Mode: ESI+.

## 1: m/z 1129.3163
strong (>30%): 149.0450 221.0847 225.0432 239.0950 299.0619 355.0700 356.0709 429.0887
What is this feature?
Likely siloxane background ion. Confidence 0.95.

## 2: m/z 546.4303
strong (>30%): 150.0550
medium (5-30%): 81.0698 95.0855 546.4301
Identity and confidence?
[M+H]+ of C37H55NO2, probably CC(C)=CCCC(C)=CCCC(C)=CCCC(C)=CCCC(C)=CCCC(C)=CCc1cc(C(=O)O)ccc1N. Class: Prenol lipids. Confidence 0.70.
Peak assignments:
m/z 81.0698 C6H9+
m/z 95.0855 C7H11+
m/z 150.0550 C8H8NO2+ (*Cc1cc(C(=O)O)ccc1N)
m/z 546.4301 precursor
Structure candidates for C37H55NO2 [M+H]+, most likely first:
CC(C)=CCCC(C)=CCCC(C)=CCCC(C)=CCCC(C)=CCCC(C)=CCc1cc(C(=O)O)ccc1N 0.70
CC(C)=CCCC(C)=CCCC(C)=CCN(CC=C(C)CCC=C(C)CCC=C(C)C)c1cccc(C(=O)O)c1 0.03
none of these 0.27

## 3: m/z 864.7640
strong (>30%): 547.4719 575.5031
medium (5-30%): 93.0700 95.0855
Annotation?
C53H102NO7+; most likely C53H98O7 as [M+NH4]+. No structure assigned. Confidence 0.99.
Peak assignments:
m/z 93.0700 C7H9+
m/z 95.0855 C7H11+
m/z 547.4719 C35H63O4+
m/z 575.5031 C37H67O4+

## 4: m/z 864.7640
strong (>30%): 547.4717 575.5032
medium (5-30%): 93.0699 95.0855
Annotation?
C53H102NO7+; most likely C53H98O7 as [M+NH4]+. No structure assigned. Class: Glycerolipids. Confidence 0.99.
Peak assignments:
m/z 93.0699 C7H9+
m/z 95.0855 C7H11+
m/z 547.4717 C35H63O4+
m/z 575.5032 C37H67O4+

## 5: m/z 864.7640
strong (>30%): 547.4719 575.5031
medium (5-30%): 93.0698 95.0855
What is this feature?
C53H102NO7+; most likely C53H98O7 as [M+NH4]+. No structure assigned. Class: Glycerolipids. Confidence 0.98.
Peak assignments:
m/z 93.0698 C7H9+
m/z 95.0855 C7H11+
m/z 547.4719 C35H63O4+
m/z 575.5031 C37H67O4+

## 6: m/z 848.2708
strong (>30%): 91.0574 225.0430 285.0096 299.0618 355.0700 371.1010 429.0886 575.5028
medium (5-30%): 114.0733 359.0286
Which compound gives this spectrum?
Likely siloxane background ion. Confidence 0.95.

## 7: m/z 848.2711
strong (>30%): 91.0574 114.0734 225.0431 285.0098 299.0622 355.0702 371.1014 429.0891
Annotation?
Likely siloxane background ion. Confidence 0.95.

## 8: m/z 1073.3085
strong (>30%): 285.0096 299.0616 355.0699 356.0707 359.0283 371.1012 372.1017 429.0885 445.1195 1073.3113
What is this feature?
No annotation.

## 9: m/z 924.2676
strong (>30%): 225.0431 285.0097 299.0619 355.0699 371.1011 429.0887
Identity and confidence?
Likely siloxane background ion. Confidence 0.95.

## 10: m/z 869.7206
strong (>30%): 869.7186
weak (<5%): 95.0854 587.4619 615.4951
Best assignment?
Tentative composition C53H98NaO7+.
Peak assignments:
m/z 95.0854 C7H11+
m/z 615.4951 C37H68NaO5+
m/z 869.7186 precursor

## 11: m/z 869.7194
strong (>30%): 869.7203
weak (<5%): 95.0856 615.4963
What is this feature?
Tentative composition C53H98NaO7+.
Peak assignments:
m/z 95.0856 C7H11+
m/z 615.4963 C37H68NaO5+
m/z 869.7203 precursor

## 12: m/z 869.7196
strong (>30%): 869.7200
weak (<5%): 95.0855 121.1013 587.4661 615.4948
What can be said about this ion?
Tentative composition C53H98NaO7+.
Peak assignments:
m/z 95.0855 C7H11+
m/z 121.1013 C9H13+
m/z 615.4948 C37H68NaO5+
m/z 869.7200 precursor

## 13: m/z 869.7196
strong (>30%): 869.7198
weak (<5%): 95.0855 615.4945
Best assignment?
Tentative composition C53H98NaO7+.
Peak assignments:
m/z 95.0855 C7H11+
m/z 615.4945 C37H68NaO5+
m/z 869.7198 precursor

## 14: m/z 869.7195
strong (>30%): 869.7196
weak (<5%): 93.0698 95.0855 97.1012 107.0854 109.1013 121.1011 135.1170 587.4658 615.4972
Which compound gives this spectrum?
Tentative composition C53H98NaO7+.
Peak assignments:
m/z 93.0698 C7H9+
m/z 95.0855 C7H11+
m/z 97.1012 C7H13+
m/z 107.0854 C8H11+
m/z 109.1013 C8H13+
m/z 121.1011 C9H13+
m/z 135.1170 C10H15+
m/z 869.7196 precursor

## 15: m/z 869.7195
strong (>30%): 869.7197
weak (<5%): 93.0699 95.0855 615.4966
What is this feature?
Tentative composition C53H98NaO7+.
Peak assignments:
m/z 93.0699 C7H9+
m/z 95.0855 C7H11+
m/z 869.7197 precursor
